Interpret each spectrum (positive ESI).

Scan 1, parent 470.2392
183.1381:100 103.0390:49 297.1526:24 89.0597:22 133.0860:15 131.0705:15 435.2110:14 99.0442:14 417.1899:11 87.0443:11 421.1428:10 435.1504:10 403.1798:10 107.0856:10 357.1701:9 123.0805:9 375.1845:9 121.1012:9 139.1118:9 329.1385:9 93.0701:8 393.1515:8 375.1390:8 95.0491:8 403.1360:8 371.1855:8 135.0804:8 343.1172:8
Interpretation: C23H36NO9+; most likely C23H32O9 as [M+NH4]+. No structure assigned. A better scan would help confirm this. RT 424 s.

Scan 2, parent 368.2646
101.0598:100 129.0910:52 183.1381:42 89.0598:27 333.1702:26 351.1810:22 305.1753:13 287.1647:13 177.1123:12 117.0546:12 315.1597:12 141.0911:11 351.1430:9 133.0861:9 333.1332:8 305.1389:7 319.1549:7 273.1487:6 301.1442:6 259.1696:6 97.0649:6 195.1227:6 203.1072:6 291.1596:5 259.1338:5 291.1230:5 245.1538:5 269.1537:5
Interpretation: Ion formula probably C17H38NO7+. RT 426 s.

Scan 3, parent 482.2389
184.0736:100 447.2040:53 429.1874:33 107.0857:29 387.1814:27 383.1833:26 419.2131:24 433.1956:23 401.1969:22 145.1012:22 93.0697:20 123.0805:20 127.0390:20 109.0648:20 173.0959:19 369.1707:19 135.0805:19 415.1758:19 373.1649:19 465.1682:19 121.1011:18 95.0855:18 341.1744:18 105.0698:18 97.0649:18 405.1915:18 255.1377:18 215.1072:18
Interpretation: Small ions: 173.0959 C12H13O+, 145.1012 C11H13+, 135.0805 C9H11O+, 127.0390 C6H7O3+, 123.0805 C8H11O+, 109.0648 C7H9O+, 107.0857 C8H11+, 93.0697 C7H9+. No formula scored well. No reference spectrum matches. RT 429 s.

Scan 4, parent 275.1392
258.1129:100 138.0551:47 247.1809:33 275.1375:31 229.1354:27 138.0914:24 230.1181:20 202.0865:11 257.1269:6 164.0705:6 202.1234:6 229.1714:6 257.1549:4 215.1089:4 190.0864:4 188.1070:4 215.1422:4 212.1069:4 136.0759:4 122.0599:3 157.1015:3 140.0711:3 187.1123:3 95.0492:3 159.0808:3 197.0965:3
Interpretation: Losses from the precursor: NH3 to 258.1129, CH3NO to 230.1181. C15H19N2O3+; most likely C15H18N2O3 as [M+H]+. No structure assigned. RT 429 s.

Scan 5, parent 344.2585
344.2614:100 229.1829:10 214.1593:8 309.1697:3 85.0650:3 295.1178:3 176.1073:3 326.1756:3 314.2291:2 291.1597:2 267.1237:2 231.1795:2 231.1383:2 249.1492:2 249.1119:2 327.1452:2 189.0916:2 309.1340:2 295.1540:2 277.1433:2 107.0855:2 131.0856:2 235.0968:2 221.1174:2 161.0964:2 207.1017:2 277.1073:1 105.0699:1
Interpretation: Small ions: 131.0856 C10H11+, 107.0855 C8H11+, 105.0699 C8H9+, 85.0650 C5H9O+. No formula scored well. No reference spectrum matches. RT 430 s.

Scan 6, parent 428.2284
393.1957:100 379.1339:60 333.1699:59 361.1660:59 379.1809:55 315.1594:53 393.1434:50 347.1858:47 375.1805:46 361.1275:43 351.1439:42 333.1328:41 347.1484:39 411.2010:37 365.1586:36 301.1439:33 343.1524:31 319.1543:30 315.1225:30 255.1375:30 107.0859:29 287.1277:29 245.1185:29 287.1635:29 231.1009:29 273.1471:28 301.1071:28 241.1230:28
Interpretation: Losses from the precursor: NH3 to 411.2010. C21H34NO8+; most likely C21H30O8 as [M+NH4]+. No structure assigned. RT 431 s.

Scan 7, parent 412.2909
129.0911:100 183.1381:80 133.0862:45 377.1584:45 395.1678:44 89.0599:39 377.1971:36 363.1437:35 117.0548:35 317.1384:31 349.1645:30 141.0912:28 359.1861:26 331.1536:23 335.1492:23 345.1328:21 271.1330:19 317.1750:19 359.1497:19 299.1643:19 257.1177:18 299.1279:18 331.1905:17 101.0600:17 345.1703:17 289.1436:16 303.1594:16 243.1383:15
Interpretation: Ion formula C19H42NO8+; adduct and structure open. A better scan would help confirm this. Some main peaks are unassigned, so the spectrum may be mixed. RT 433 s.

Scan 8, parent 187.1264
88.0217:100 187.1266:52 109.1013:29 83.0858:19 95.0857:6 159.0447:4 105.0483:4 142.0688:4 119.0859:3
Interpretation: C9H19N2S+; most likely C9H18N2S as [M+H]+. No structure assigned. RT 433 s.
Candidates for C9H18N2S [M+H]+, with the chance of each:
3-cyclohexyl-1,1-dimethylthiourea, CN(C)C(=S)NC1CCCCC1, p=0.38
something else, p=0.62

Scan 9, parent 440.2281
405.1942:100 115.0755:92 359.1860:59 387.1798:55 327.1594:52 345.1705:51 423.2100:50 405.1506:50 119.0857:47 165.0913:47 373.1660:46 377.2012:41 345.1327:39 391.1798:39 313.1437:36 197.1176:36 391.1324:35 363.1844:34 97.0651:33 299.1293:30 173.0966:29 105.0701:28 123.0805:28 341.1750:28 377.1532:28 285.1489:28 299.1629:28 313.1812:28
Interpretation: C22H34NO8+; most likely C22H30O8 as [M+NH4]+. No structure assigned. RT 433 s.

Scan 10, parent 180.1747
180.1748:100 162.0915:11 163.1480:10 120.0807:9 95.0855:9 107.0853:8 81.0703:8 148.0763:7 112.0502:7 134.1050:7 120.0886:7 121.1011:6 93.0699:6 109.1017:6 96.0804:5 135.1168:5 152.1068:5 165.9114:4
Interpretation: Losses from the precursor: NH3 to 163.1480, C2H7N to 135.1168, C3H9N to 121.1011. Ion formula C12H22N+; adduct and structure open. RT 434 s.

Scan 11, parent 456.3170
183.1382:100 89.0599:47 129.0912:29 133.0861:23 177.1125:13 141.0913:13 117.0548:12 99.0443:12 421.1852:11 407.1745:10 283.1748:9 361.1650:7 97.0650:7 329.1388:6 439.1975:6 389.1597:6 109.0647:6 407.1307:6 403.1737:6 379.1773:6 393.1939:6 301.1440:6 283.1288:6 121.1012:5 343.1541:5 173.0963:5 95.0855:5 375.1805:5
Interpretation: Ion formula probably C21H46NO9+. RT 437 s.

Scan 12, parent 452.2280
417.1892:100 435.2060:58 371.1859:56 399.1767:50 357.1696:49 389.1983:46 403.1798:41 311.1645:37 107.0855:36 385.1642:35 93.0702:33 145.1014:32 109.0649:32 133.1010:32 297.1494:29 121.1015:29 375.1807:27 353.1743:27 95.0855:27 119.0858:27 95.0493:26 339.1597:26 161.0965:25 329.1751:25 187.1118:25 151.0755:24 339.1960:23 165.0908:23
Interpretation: C23H34NO8+; most likely C23H30O8 as [M+NH4]+. No structure assigned. RT 443 s.

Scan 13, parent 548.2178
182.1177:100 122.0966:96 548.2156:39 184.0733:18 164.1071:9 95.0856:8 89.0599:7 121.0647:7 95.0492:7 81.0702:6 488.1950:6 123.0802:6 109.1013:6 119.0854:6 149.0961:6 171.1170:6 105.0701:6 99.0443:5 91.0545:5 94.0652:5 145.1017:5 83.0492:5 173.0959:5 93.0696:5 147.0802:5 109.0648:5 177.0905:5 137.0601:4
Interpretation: Small ions: 164.1071 C10H14NO+, 123.0802 C8H11O+, 122.0966 C8H12N+, 121.0647 C8H9O+, 95.0856 C7H11+, 95.0492 C6H7O+, 89.0599 C4H9O2+, 81.0702 C6H9+. Ranked ion formulas (unconfirmed): C20H38NO16+, score 0.49. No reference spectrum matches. RT 444 s.

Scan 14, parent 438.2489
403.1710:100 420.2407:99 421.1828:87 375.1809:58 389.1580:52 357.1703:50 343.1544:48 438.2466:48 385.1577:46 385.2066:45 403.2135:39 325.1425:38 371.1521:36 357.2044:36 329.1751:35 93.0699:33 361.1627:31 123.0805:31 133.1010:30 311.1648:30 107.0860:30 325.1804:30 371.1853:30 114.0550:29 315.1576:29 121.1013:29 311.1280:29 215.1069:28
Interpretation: Ion formula C23H36NO7+; adduct and structure open. RT 445 s.

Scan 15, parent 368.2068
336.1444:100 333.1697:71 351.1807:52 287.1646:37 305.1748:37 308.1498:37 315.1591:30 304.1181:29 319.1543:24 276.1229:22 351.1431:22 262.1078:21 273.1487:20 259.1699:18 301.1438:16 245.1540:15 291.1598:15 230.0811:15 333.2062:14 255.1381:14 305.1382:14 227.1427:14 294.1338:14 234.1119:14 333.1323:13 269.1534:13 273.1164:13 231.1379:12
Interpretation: Losses from the precursor: NH3 to 351.1807, H2O + NH3 to 333.1697. Ion formula C19H30NO6+; adduct and structure open. RT 445 s.

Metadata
Source given for the study: Ocean Environmental Samples
Instrument: Q Exactive
Method: Q Exactive
Title: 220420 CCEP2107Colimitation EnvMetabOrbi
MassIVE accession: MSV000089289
